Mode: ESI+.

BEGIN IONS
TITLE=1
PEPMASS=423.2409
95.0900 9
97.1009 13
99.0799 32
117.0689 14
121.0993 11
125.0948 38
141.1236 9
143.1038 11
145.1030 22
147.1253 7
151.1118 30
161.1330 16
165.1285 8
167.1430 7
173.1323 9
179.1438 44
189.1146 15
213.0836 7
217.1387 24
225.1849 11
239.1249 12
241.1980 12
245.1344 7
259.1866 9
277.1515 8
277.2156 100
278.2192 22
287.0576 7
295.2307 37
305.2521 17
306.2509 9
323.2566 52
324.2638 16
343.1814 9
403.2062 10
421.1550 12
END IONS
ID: Ion formula probably C20H39O7S+. (p = 0.60). RT 309 s.
Peaks: m/z 323.2566 C20H35O3+; m/z 305.2521 C17H37O2S+; m/z 277.2156 C18H29O2+; m/z 241.1980 C15H29S+; m/z 225.1849 C14H25O2+; m/z 179.1438 C12H19O+; m/z 173.1323 C13H17+; m/z 167.1430 C11H19O+; m/z 161.1330 C12H17+; m/z 151.1118 C10H15O+; m/z 117.0689 C9H9+; m/z 99.0799 C6H11O+; m/z 97.1009 C7H13+

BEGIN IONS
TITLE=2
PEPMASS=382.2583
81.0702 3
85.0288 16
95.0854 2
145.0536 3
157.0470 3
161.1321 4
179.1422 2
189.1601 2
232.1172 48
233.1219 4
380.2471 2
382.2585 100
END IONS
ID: Ion formula probably C21H36NO5+. (p = 0.59). RT 311 s.
Peaks: m/z 382.2585 precursor; m/z 232.1172 C10H18NO5+; m/z 179.1422 C12H19O+; m/z 161.1321 C12H17+; m/z 95.0854 C7H11+; m/z 85.0288 C4H5O2+; m/z 81.0702 C6H9+
Possible structures for C21H35NO5 [M+H]+ (probability): CCCCCc1oc(CCC(=O)OC(CC(=O)[O-])C[N+](C)(C)C)c(C)c1C (0.04); none of these (0.96)

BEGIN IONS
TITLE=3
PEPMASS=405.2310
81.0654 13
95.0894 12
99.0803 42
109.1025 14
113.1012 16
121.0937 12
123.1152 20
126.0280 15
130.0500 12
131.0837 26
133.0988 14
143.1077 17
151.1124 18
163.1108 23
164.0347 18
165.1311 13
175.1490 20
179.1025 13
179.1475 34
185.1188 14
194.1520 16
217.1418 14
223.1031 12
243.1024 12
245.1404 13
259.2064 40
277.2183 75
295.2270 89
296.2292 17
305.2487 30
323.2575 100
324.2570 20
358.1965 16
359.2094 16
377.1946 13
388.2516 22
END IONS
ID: Low-mass fragments fit 151.1124 C10H15O+, 130.0500 C5H8NO3+. RT 309 s.

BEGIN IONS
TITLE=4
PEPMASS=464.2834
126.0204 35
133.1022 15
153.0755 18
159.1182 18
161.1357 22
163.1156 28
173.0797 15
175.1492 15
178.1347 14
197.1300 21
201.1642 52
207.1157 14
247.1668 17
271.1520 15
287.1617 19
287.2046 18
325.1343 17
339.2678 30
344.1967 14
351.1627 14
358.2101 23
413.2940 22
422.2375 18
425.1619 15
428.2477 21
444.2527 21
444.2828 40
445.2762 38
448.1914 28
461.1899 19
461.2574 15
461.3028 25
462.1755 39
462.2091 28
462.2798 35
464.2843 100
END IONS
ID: Ion formula probably C26H42NO4S+. This scan alone may not settle the call. RT 307 s.

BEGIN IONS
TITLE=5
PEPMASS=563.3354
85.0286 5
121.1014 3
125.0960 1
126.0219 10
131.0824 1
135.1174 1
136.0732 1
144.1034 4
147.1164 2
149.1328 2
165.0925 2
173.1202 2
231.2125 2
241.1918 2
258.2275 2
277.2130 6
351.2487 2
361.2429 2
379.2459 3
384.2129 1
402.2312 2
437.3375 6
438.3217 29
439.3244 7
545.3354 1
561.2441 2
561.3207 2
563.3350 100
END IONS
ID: Ion formula probably C27H51N2O8S+. (p = 0.72). RT 308 s.
Peaks: m/z 563.3350 precursor; m/z 438.3217 C25H44NO5+; m/z 437.3375 C25H45N2O4+; m/z 402.2312 C20H36NO5S+; m/z 361.2429 C19H37O4S+; m/z 351.2487 C16H35N2O6+; m/z 277.2130 C13H29N2O4+; m/z 241.1918 C13H25N2O2+; m/z 149.1328 C11H17+; m/z 147.1164 C11H15+; m/z 135.1174 C10H15+; m/z 131.0824 C5H11N2O2+; m/z 126.0219 C2H8NO3S+; m/z 125.0960 C8H13O+; m/z 121.1014 C9H13+; m/z 85.0286 C4H5O2+
Possible structures for C27H50N2O8S [M+H]+ (probability): C[N+](C)(C)CC(CC(=O)[O-])OC(=O)CCCCCCCC=CCCCCCCCC(=O)NCCS(=O)(=O)O (in silico) (0.18); none of these (0.82)

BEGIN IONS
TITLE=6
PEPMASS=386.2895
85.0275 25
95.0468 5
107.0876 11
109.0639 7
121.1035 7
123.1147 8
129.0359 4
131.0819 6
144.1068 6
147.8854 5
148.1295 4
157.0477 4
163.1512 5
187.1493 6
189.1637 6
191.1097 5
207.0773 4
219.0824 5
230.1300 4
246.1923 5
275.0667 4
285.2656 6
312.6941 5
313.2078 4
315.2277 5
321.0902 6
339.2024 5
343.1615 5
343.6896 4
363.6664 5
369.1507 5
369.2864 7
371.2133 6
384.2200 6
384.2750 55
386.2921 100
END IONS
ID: Ion formula probably C21H40NO5+. RT 306 s.

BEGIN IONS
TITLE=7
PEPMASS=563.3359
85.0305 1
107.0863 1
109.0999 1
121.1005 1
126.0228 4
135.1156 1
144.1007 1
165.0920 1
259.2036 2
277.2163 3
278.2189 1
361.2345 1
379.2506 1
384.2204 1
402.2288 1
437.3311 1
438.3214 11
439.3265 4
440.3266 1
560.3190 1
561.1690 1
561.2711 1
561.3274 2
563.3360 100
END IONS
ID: Ion formula probably C27H51N2O8S+. (p = 0.72). RT 310 s.
Peaks: m/z 563.3360 precursor; m/z 438.3214 C25H44NO5+; m/z 437.3311 C23H49O5S+; m/z 402.2288 C20H36NO5S+; m/z 384.2204 C20H34NO4S+; m/z 379.2506 C19H39O5S+; m/z 361.2345 C17H33N2O6+; m/z 277.2163 C18H29O2+; m/z 126.0228 C2H8NO3S+; m/z 121.1005 C9H13+; m/z 107.0863 C8H11+
Possible structures for C27H50N2O8S [M+H]+ (probability): C[N+](C)(C)CC(CC(=O)[O-])OC(=O)CCCCCCCC=CCCCCCCCC(=O)NCCS(=O)(=O)O (in silico) (0.18); none of these (0.82)

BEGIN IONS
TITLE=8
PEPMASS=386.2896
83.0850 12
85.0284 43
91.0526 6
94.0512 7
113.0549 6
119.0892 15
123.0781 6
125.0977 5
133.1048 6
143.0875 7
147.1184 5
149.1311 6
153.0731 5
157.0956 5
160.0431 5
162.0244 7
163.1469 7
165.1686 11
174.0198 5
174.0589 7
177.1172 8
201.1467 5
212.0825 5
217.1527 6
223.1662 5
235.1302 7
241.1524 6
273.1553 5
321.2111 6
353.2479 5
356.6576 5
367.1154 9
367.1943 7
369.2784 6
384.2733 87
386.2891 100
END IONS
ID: Ion formula probably C21H40NO5+. RT 305 s.

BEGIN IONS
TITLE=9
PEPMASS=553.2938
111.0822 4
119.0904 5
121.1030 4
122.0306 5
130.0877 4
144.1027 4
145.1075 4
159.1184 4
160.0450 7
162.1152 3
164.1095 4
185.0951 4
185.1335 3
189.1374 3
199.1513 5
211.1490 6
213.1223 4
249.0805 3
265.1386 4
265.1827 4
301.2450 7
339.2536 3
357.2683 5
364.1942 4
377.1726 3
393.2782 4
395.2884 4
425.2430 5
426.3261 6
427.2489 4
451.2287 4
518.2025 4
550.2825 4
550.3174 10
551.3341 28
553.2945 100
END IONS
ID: Low-mass fragments fit 145.1075 C5H13N4O+, 144.1027 C7H14NO2+. RT 305 s.

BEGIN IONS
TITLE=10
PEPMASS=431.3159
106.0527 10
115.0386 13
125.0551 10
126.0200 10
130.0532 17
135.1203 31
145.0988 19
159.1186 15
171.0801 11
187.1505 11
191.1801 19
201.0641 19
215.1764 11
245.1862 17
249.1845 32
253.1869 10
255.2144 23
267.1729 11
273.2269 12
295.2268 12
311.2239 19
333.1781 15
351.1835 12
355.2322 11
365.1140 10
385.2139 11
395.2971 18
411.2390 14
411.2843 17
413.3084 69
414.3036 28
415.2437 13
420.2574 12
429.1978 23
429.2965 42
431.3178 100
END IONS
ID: Ion formula probably C27H43O4+. RT 306 s.

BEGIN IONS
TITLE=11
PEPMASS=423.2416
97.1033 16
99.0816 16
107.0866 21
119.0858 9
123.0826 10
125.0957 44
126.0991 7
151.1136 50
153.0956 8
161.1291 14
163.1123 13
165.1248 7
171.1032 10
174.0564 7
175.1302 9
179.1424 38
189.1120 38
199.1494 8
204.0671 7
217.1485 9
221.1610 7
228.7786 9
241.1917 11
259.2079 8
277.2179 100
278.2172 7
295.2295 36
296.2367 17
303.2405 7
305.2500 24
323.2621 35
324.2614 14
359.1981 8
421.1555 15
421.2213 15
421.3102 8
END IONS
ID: Low-mass fragments fit 163.1123 C11H15O+, 119.0858 C9H11+. RT 308 s.

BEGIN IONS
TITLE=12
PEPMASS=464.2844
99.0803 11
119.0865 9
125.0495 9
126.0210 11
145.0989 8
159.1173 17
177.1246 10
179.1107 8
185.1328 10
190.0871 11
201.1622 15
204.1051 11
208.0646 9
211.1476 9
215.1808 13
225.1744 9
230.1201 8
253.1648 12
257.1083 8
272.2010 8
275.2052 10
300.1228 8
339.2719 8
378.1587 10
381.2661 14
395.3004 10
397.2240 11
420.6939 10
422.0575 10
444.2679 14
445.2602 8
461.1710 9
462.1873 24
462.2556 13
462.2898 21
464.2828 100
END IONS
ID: Ion formula probably C26H42NO4S+. This scan alone may not settle the call. RT 306 s.

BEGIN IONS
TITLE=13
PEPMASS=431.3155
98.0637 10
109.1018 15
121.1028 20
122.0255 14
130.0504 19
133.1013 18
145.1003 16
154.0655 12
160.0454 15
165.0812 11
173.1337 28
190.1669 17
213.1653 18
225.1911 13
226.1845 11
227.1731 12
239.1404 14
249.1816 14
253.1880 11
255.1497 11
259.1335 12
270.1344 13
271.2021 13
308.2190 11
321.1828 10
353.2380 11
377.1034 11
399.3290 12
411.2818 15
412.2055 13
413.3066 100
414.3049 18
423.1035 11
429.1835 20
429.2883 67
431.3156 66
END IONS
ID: Ion formula probably C27H43O4+. RT 307 s.

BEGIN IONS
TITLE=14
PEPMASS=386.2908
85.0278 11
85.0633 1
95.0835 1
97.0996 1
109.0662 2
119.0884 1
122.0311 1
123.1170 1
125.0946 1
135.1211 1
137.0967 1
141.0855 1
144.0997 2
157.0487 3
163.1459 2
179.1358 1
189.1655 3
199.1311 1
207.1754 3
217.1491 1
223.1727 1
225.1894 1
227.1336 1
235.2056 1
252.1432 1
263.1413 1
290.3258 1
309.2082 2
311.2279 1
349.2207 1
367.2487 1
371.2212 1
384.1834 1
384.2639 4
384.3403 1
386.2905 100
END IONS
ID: Ion formula probably C21H40NO5+. RT 311 s.

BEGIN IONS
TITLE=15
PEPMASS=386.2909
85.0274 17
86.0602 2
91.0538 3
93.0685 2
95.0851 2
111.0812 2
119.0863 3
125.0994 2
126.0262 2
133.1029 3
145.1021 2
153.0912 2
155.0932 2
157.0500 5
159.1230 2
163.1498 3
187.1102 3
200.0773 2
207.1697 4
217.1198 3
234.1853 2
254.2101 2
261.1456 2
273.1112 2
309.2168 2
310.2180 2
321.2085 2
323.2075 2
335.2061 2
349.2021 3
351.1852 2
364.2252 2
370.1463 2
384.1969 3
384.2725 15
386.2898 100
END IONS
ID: Ion formula probably C21H40NO5+. RT 308 s.

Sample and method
Sample origin: Mus musculus
MS platform: maXis
Preparation in this study: Extracts of mouse samples analysed by LC-MS on a maXis qTOF; extraction solvent blanks included.
Data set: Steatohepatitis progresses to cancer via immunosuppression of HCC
